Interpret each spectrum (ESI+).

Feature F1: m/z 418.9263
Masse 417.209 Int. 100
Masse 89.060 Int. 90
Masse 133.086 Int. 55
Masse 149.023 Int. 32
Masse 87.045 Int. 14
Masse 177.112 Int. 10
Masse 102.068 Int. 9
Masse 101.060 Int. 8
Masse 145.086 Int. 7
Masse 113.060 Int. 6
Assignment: Low-mass fragments fit 113.060 C6H9O2+, 101.060 C5H9O2+, 89.060 C4H9O2+, 87.045 C4H7O2+. Commonly read as 89.060 (polyethylene glycol unit), though other structures fit. Retention 351 s.

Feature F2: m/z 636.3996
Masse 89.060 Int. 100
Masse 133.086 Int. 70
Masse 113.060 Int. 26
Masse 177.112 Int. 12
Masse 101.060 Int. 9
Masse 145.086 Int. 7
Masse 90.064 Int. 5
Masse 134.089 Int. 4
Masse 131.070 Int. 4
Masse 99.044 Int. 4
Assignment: Low-mass fragments fit 113.060 C6H9O2+, 101.060 C5H9O2+, 89.060 C4H9O2+. Commonly read as 89.060 (polyethylene glycol unit), though other structures fit. Retention 350 s.

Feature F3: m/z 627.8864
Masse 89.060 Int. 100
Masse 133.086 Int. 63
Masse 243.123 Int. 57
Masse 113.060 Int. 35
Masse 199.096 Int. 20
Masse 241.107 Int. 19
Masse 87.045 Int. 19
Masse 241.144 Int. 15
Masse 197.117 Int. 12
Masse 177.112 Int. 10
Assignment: Low-mass fragments fit 113.060 C6H9O2+, 89.060 C4H9O2+, 87.045 C4H7O2+. Commonly read as 89.060 (polyethylene glycol unit), though other structures fit. Retention 349 s.

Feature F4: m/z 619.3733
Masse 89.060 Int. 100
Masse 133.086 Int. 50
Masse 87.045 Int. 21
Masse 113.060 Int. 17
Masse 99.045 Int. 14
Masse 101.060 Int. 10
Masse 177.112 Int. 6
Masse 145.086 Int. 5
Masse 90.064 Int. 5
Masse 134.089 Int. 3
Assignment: Low-mass fragments fit 113.060 C6H9O2+, 101.060 C5H9O2+, 99.045 C5H7O2+, 89.060 C4H9O2+, 87.045 C4H7O2+. Commonly read as 89.060 (polyethylene glycol unit), though other structures fit. Retention 351 s.

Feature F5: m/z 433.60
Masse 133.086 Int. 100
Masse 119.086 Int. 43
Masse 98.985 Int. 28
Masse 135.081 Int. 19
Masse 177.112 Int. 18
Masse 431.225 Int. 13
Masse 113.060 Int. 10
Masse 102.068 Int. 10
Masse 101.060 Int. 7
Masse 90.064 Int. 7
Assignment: Low-mass fragments fit 119.086 C9H11+, 113.060 C6H9O2+, 101.060 C5H9O2+. Retention 354 s.

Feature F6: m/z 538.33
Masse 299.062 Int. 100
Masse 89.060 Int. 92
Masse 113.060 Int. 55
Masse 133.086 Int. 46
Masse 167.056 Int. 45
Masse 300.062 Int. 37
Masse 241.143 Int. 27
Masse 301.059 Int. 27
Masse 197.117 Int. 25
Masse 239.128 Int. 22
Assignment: Low-mass fragments fit 113.060 C6H9O2+, 89.060 C4H9O2+. Commonly read as 89.060 (polyethylene glycol unit), though other structures fit. Retention 349 s.

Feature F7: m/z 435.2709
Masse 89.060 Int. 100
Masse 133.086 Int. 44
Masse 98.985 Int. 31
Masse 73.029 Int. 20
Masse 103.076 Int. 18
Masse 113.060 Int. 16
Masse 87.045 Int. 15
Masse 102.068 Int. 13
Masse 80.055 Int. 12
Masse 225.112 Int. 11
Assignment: Low-mass fragments fit 113.060 C6H9O2+, 103.076 C5H11O2+, 89.060 C4H9O2+, 87.045 C4H7O2+, 73.029 C3H5O2+. Commonly read as 89.060 (polyethylene glycol unit), though other structures fit. Retention 348 s.

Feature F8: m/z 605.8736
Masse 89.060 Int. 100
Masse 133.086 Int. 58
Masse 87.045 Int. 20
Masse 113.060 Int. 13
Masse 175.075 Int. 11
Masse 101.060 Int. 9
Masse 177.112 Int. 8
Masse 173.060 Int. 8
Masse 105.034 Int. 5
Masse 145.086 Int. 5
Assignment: Low-mass fragments fit 113.060 C6H9O2+, 101.060 C5H9O2+, 89.060 C4H9O2+, 87.045 C4H7O2+. Commonly read as 89.060 (polyethylene glycol unit), though other structures fit. Retention 347 s.

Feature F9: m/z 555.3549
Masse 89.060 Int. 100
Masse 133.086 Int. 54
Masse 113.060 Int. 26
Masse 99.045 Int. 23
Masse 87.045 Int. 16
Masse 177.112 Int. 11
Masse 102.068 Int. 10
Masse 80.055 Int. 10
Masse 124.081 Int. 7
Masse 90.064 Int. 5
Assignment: Low-mass fragments fit 113.060 C6H9O2+, 99.045 C5H7O2+, 89.060 C4H9O2+, 87.045 C4H7O2+. Commonly read as 89.060 (polyethylene glycol unit), though other structures fit. Retention 349 s.

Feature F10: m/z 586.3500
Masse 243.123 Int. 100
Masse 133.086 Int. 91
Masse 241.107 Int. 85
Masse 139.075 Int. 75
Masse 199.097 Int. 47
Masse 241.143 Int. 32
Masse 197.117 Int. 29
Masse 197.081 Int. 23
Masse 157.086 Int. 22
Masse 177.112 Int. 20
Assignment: Not annotated. Retention 350 s.

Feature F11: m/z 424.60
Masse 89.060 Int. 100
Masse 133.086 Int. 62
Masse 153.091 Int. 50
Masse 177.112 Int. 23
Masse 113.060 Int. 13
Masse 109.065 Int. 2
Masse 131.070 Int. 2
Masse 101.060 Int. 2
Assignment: Low-mass fragments fit 113.060 C6H9O2+, 89.060 C4H9O2+. Commonly read as 89.060 (polyethylene glycol unit), though other structures fit. Retention 351 s.

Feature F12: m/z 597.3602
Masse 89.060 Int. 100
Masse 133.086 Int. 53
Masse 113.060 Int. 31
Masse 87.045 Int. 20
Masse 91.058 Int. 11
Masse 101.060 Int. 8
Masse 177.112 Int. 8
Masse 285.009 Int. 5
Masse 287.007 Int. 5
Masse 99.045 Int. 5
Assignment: Low-mass fragments fit 113.060 C6H9O2+, 101.060 C5H9O2+, 99.045 C5H7O2+, 89.060 C4H9O2+, 87.045 C4H7O2+. Commonly read as 89.060 (polyethylene glycol unit), though other structures fit. Retention 347 s.

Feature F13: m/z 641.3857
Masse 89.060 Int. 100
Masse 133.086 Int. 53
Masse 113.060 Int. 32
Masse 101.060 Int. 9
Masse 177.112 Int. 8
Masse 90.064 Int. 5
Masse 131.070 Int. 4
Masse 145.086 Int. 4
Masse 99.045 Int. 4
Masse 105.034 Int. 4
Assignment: Low-mass fragments fit 113.060 C6H9O2+, 101.060 C5H9O2+, 89.060 C4H9O2+. Commonly read as 89.060 (polyethylene glycol unit), though other structures fit. Retention 355 s.

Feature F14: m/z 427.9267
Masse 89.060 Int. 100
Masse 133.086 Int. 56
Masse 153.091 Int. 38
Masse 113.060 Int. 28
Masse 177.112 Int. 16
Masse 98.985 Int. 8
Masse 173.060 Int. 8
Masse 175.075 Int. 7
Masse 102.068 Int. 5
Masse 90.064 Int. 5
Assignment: Low-mass fragments fit 113.060 C6H9O2+, 89.060 C4H9O2+. Commonly read as 89.060 (polyethylene glycol unit), though other structures fit. Retention 355 s.

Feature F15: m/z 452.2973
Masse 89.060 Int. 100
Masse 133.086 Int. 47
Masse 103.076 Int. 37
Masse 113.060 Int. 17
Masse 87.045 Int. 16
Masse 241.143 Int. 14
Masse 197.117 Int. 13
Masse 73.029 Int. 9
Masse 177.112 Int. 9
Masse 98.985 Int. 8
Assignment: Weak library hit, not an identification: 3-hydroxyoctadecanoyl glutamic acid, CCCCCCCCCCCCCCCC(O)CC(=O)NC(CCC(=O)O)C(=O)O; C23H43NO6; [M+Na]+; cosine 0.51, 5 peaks. Low-mass fragments fit 113.060 C6H9O2+, 103.076 C5H11O2+, 89.060 C4H9O2+, 87.045 C4H7O2+, 73.029 C3H5O2+. Commonly read as 89.060 (polyethylene glycol unit), though other structures fit. Retention 348 s.

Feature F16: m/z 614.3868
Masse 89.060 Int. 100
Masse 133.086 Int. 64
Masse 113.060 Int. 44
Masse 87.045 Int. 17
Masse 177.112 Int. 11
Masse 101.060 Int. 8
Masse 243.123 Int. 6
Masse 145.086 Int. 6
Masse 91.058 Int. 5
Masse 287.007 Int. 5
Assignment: Low-mass fragments fit 113.060 C6H9O2+, 101.060 C5H9O2+, 89.060 C4H9O2+, 87.045 C4H7O2+. Commonly read as 89.060 (polyethylene glycol unit), though other structures fit. Retention 347 s.

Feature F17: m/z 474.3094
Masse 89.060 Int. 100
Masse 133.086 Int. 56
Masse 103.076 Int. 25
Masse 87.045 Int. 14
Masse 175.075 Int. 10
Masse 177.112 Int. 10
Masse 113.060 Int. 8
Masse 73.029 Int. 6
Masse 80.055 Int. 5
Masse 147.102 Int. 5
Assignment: Low-mass fragments fit 113.060 C6H9O2+, 103.076 C5H11O2+, 89.060 C4H9O2+, 87.045 C4H7O2+, 73.029 C3H5O2+. Commonly read as 89.060 (polyethylene glycol unit), though other structures fit. Retention 352 s.

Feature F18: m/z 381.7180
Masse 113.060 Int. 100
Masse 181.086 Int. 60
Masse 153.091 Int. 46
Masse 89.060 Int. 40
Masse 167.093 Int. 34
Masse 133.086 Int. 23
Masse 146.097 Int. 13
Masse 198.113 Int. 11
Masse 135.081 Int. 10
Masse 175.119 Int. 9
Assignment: Low-mass fragments fit 135.081 C9H11O+, 113.060 C6H9O2+, 89.060 C4H9O2+. Commonly read as 89.060 (polyethylene glycol unit), though other structures fit. Retention 350 s.

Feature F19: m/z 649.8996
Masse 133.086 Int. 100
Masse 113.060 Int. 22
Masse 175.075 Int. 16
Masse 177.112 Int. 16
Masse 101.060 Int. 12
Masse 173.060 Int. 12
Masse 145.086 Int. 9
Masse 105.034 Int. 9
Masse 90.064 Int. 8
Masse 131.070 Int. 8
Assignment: Low-mass fragments fit 113.060 C6H9O2+, 101.060 C5H9O2+. Retention 353 s.

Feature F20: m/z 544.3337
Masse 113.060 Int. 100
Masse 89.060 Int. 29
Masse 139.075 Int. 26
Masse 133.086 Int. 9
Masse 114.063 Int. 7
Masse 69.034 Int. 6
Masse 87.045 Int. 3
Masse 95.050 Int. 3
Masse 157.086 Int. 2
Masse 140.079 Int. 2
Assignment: Low-mass fragments fit 113.060 C6H9O2+, 89.060 C4H9O2+, 69.034 C4H5O+. Commonly read as 89.060 (polyethylene glycol unit), though other structures fit. Retention 347 s.

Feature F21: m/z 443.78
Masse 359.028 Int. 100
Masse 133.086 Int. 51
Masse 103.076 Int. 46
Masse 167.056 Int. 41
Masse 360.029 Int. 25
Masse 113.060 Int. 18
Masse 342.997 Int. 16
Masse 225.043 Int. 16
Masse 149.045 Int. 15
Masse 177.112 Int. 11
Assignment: Likely siloxane background ion. Retention 347 s.

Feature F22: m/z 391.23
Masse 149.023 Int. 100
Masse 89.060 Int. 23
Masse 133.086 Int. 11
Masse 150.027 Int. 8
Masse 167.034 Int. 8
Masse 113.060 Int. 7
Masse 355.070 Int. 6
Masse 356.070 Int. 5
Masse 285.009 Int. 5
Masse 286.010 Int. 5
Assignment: Low-mass fragments fit 113.060 C6H9O2+, 89.060 C4H9O2+. Commonly read as 89.060 (polyethylene glycol unit), though other structures fit. Retention 351 s.

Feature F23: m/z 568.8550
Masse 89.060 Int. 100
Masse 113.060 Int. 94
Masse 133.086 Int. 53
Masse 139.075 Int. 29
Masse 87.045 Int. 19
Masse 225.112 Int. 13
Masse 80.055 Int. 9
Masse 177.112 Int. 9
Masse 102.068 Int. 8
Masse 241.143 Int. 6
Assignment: Low-mass fragments fit 113.060 C6H9O2+, 89.060 C4H9O2+, 87.045 C4H7O2+. Commonly read as 89.060 (polyethylene glycol unit), though other structures fit. Retention 353 s.

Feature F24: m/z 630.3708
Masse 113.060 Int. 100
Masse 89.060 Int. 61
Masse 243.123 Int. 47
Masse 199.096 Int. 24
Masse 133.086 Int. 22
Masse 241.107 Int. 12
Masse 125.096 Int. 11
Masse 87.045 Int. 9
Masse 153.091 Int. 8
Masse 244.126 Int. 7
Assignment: Low-mass fragments fit 125.096 C8H13O+, 113.060 C6H9O2+, 89.060 C4H9O2+, 87.045 C4H7O2+. Commonly read as 89.060 (polyethylene glycol unit), though other structures fit. Retention 353 s.

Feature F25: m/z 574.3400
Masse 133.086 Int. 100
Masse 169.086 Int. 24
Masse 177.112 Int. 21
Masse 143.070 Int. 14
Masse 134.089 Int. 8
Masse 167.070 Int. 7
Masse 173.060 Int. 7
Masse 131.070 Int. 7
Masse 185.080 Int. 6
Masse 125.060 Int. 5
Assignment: Low-mass fragments fit 125.060 C7H9O2+. Retention 347 s.

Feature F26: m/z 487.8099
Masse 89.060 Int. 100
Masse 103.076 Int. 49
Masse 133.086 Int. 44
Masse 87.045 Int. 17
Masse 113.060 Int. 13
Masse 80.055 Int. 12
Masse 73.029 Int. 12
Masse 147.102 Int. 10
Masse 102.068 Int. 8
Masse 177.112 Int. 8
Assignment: Low-mass fragments fit 113.060 C6H9O2+, 103.076 C5H11O2+, 89.060 C4H9O2+, 87.045 C4H7O2+, 73.029 C3H5O2+. Commonly read as 89.060 (polyethylene glycol unit), though other structures fit. Retention 356 s.

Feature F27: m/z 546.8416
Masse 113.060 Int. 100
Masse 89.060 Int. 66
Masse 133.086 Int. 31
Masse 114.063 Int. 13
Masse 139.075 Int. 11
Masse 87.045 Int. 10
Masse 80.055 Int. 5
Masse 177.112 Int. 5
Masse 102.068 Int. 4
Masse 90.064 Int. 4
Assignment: Low-mass fragments fit 113.060 C6H9O2+, 89.060 C4H9O2+, 87.045 C4H7O2+. Commonly read as 89.060 (polyethylene glycol unit), though other structures fit. Retention 348 s.

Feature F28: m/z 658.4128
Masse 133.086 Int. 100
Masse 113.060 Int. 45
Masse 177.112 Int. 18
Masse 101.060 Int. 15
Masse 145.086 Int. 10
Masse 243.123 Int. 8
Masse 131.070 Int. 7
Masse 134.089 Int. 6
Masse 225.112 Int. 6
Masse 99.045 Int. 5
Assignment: Low-mass fragments fit 131.070 C6H11O3+, 113.060 C6H9O2+, 101.060 C5H9O2+, 99.045 C5H7O2+. Retention 353 s.

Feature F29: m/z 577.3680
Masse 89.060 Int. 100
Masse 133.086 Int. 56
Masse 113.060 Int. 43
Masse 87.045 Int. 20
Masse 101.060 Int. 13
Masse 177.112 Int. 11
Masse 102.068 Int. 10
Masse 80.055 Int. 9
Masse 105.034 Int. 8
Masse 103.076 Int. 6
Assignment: Low-mass fragments fit 113.060 C6H9O2+, 103.076 C5H11O2+, 101.060 C5H9O2+, 89.060 C4H9O2+, 87.045 C4H7O2+. Commonly read as 89.060 (polyethylene glycol unit), though other structures fit. Retention 354 s.

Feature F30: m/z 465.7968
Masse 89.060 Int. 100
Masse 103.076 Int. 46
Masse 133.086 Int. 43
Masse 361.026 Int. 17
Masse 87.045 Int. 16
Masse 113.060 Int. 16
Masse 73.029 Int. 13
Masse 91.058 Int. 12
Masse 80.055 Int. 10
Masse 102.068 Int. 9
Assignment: Low-mass fragments fit 113.060 C6H9O2+, 103.076 C5H11O2+, 89.060 C4H9O2+, 87.045 C4H7O2+, 73.029 C3H5O2+. Commonly read as 89.060 (polyethylene glycol unit), though other structures fit. Retention 351 s.

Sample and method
Source: Theonella swinhoei
MS platform: Q Exactive
Material: whole sponge
Strain: yellow chemotype
Data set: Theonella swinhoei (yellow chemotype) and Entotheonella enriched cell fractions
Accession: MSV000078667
